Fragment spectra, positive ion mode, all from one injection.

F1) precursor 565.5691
162.922 7
173.047 7
174.044 8
253.131 7
281.297 18 C18H37N2+
282.281 100 C18H36NO+
283.281 12
293.181 7
299.307 12 C18H39N2O+
310.312 54 C20H40NO+
311.317 17
312.318 8
327.347 11
328.339 5
358.967 6
399.179 6
441.330 5
562.497 11
-> Likely N-[2-(hexadecanoylamino)ethyl]octadecanamide, CCCCCCCCCCCCCCCCCC(=O)NCCNC(=O)CCCCCCCCCCCCCCC or a close isomer (C36H72N2O2, [M+H]+). tR 8.8 min.
Chance of each structure for C36H72N2O2 [M+H]+: N-[2-(hexadecanoylamino)ethyl]octadecanamide, CCCCCCCCCCCCCCCCCC(=O)NCCNC(=O)CCCCCCCCCCCCCCC 76% | none of these 24%

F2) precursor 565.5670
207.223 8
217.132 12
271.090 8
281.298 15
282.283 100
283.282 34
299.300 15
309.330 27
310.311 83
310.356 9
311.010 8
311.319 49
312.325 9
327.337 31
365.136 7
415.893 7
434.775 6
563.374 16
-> The ion is C36H73N2O2+. Some main peaks are unassigned, so the spectrum may be mixed. tR 9.3 min.

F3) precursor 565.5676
190.897 7
266.066 9
281.257 5 C17H33N2O+
281.289 8
282.280 100 C18H36NO+
283.280 19
284.290 8
294.167 5
299.308 17 C18H39N2O+
309.281 10 C20H37O2+
309.336 19
310.309 77 C20H40NO+
311.311 32
327.335 23 C20H43N2O+
360.069 7
361.170 8
497.382 5
563.388 14
-> Tentative composition C36H73N2O2+. tR 9.3 min.
Chance of each structure for C36H72N2O2 [M+H]+: N-[2-(hexadecanoylamino)ethyl]octadecanamide, CCCCCCCCCCCCCCCCCC(=O)NCCNC(=O)CCCCCCCCCCCCCCC 16% | N-[4-(hexadecanoylamino)butyl]hexadecanamide, CCCCCCCCCCCCCCCC(=O)NCCCCNC(=O)CCCCCCCCCCCCCCC 8% | none of these 76%

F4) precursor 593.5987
107.969 4
135.115 3
146.914 3
173.079 3
261.135 3
264.015 3
282.284 7
309.325 14 C20H41N2+
310.310 100 C20H40NO+
310.366 3
311.308 14 C19H39N2O+
312.316 3
327.337 19 C20H43N2O+
328.345 5
339.346 5
345.361 3
355.386 3
503.287 3
-> Likely CCCCCCCCCCCCCCCCCC(=O)NCCNC(=O)CCCCCCCCCCCCCCCCC or a close isomer (C38H76N2O2, [M+H]+). Class: Fatty Acyls. tR 9.4 min.
Chance of each structure for C38H76N2O2 [M+H]+: CCCCCCCCCCCCCCCCCC(=O)NCCNC(=O)CCCCCCCCCCCCCCCCC 73% | none of these 27%

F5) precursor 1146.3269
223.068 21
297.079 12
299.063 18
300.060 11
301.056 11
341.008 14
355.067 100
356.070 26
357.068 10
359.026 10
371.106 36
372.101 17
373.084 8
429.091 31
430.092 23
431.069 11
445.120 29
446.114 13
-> Likely siloxane background ion. This scan alone may not settle the call. tR 9.0 min.

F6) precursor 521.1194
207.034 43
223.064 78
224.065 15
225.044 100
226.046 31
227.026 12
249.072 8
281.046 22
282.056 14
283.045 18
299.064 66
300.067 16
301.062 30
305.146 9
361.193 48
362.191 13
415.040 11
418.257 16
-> Likely siloxane background ion. tR 8.5 min.

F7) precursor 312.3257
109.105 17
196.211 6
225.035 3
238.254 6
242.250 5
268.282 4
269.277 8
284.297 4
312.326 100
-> Tentative composition C20H42NO+. tR 8.4 min.

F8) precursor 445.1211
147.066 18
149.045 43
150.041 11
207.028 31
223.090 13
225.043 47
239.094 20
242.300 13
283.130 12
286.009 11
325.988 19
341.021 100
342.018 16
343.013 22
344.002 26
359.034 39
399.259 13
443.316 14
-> Likely siloxane background ion. This scan alone may not settle the call. tR 8.7 min.

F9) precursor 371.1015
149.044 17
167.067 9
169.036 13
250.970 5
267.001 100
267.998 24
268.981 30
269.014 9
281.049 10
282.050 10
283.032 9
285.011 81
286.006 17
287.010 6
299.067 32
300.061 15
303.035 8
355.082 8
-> Likely siloxane background ion. tR 8.3 min.

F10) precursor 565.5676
149.064 15
240.095 9
274.032 8
281.296 10 C18H37N2+
282.280 100 C18H36NO+
283.077 9
283.285 25
299.316 15
300.306 17
310.311 92 C20H40NO+
327.333 18
328.335 17
345.132 9
353.310 9
425.372 9
477.240 9
563.378 9
565.571 11 C36H73N2O2+ (precursor)
-> Likely N-[2-(hexadecanoylamino)ethyl]octadecanamide, CCCCCCCCCCCCCCCCCC(=O)NCCNC(=O)CCCCCCCCCCCCCCC or a close isomer (C36H72N2O2, [M+H]+). Class: Fatty Acyls. This scan alone may not settle the call. tR 8.8 min.
Chance of each structure for C36H72N2O2 [M+H]+: N-[2-(hexadecanoylamino)ethyl]octadecanamide, CCCCCCCCCCCCCCCCCC(=O)NCCNC(=O)CCCCCCCCCCCCCCC 74% | none of these 26%

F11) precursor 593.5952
175.112 6 C12H15O+
268.195 8
282.304 5
309.326 20 C20H41N2+
310.229 6
310.311 100 C20H40NO+
311.307 7 C19H39N2O+
327.337 11 C20H43N2O+
328.335 12
329.344 9 C21H45O2+
338.347 8
339.340 6 C21H43N2O+
453.004 5
469.030 6
529.421 5
531.167 7
531.519 6
576.545 5
-> Likely CCCCCCCCCCCCCCCCCC(=O)NCCNC(=O)CCCCCCCCCCCCCCCCC or a close isomer (C38H76N2O2, [M+H]+). tR 9.4 min.
Chance of each structure for C38H76N2O2 [M+H]+: CCCCCCCCCCCCCCCCCC(=O)NCCNC(=O)CCCCCCCCCCCCCCCCC 70% | none of these 30%

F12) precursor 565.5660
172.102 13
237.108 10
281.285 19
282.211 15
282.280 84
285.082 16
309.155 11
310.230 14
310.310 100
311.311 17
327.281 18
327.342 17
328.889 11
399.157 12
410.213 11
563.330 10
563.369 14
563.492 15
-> Tentative composition C36H73N2O2+. tR 8.7 min.

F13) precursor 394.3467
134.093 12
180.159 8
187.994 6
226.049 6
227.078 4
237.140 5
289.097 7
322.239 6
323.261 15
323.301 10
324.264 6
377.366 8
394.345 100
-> The ion is C28H44N+. This scan alone may not settle the call. tR 9.1 min.

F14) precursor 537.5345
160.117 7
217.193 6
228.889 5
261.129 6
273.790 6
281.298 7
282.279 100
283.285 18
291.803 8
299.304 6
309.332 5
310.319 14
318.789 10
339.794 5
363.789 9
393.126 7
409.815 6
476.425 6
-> Formula candidates: C34H69N2O2+ (score 0.26, explains 40%). tR 8.7 min.

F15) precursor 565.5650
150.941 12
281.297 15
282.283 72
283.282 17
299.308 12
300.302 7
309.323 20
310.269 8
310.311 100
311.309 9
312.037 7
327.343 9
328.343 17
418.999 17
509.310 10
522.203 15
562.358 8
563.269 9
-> The ion is C36H73N2O2+. This scan alone may not settle the call. Some main peaks are unassigned, so the spectrum may be mixed. tR 8.7 min.

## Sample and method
Sample origin: Oculina patagonica
MS platform: maXis
Study design: Oculina patagonica corals and the pathogens Vibrio mediterranei and Vibrio coralliilyticus were studied alone and together, in petri-dish cultures and in coral experiments at 20 and 28 °C. Corals were uninfected, infected, or exposed to vibrios enclosed in dialysis membranes. The aim was to see how Vibrio competition changes coral metabolomes.
Run details: setting: 20 °C; material: coral tissue; method: C18 reversed phase, ESI positive, maXis Q-TOF; treatment: V. mediterranei alone in membrane
Data set: Metabolomes from O. patagonica - V. mediterranei - V. coralliilyticus co-cultures
Keywords: Coral, vibrio, Coral bleaching
